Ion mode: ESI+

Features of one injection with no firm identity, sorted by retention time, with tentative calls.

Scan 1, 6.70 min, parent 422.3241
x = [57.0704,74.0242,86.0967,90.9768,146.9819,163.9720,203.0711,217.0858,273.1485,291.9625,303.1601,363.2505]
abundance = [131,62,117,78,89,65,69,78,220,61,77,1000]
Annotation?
Likely the lipid CAR 16:0 (C23H45NO4, [M+Na]+).
Peaks:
  57.0704 C4H9+
  74.0242 C2H4NO2+
  86.0967 C5H12N+
  363.2505 C20H36NaO4+ loss of C3H9N

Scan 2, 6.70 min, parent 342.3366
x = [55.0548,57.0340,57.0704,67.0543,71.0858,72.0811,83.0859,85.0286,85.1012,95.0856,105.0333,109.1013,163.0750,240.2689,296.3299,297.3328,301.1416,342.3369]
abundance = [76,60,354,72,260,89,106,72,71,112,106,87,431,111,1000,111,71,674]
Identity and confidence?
Tentatively 2-(hexadecylamino)-3-methylbutanoic acid, CCCCCCCCCCCCCCCCNC(C(=O)O)C(C)C or a related isomer (C21H43NO2, [M+H]+). Class: Carboxylic acids and derivatives.
Peaks:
  55.0548 C4H7+
  57.0340 C3H5O+
  57.0704 C4H9+
  67.0543 C5H7+
  71.0858 C5H11+
  72.0811 C4H10N+
  83.0859 C6H11+
  85.0286 C4H5O2+
  85.1012 C6H13+
  95.0856 C7H11+
  109.1013 C8H13+
  240.2689 C16H34N+
  296.3299 C20H42N+ loss of CH2O2
  342.3369 C21H44NO2+ (precursor)
Chance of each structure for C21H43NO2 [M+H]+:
  2-(hexadecylamino)-3-methylbutanoic acid, CCCCCCCCCCCCCCCCNC(C(=O)O)C(C)C 66%
  CCCCCCCCCCCCCCCNC(C(=O)O)C(C)CC 12%
  not listed 22%

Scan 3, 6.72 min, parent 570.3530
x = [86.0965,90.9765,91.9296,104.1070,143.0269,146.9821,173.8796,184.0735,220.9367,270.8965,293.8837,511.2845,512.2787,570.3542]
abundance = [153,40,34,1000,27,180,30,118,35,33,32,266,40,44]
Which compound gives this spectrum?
Tentatively the lipid LPC 20:2 (C28H54NO7P, [M+Na]+).
Peaks:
  86.0965 C5H12N+
  104.1070 C5H14NO+
  146.9821 C2H5NaO4P+
  570.3542 C28H54NNaO7P+ (precursor)
